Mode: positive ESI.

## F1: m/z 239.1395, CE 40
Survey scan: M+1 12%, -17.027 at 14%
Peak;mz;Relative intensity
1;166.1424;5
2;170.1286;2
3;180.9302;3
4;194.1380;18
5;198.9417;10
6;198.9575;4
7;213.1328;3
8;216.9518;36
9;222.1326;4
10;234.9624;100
Ion formula C12H19N2O3+; adduct and structure open. This ion alone may not settle the call. Much of the strong signal is not assigned to this ion. Eluted at 13.7 min.

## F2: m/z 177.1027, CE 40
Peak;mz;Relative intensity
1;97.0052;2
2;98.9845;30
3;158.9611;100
Ion formula probably C10H13N2O+. Much of the strong signal is not assigned to this ion. The spectrum may be mixed. Eluted at 13.7 min.

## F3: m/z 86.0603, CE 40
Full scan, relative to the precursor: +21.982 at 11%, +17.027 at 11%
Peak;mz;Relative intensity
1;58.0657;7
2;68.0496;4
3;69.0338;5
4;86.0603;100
[M+H]+ of C4H7NO; best candidate, uncertain: 2-Pyrrolidinone, OC1=NCCC1. A better scan would help confirm this. (p = 0.62). Eluted at 13.7 min.
Assigned peaks: 58.0657 C3H8N+ loss of CO; 68.0496 C4H6N+ loss of H2O; 69.0338 C4H5O+ loss of NH3; 86.0603 C4H8NO+ (precursor)
Ranked candidates: 2-Pyrrolidinone, OC1=NCCC1 as [M+H]+, p=0.62; gamma-Aminobutyric acid, NCCCC(=O)O as [M+H-H2O]+, p=0.05; none of these, p=0.33

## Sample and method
Acquired on: Thermo Q Exactive HF-X Orbitrap
Preparation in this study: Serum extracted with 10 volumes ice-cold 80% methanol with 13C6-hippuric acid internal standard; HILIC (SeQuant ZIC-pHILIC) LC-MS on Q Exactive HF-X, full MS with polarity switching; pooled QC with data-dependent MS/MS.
Method: positive ion data-dependent MS/MS
Run type: pooled QC
Sample: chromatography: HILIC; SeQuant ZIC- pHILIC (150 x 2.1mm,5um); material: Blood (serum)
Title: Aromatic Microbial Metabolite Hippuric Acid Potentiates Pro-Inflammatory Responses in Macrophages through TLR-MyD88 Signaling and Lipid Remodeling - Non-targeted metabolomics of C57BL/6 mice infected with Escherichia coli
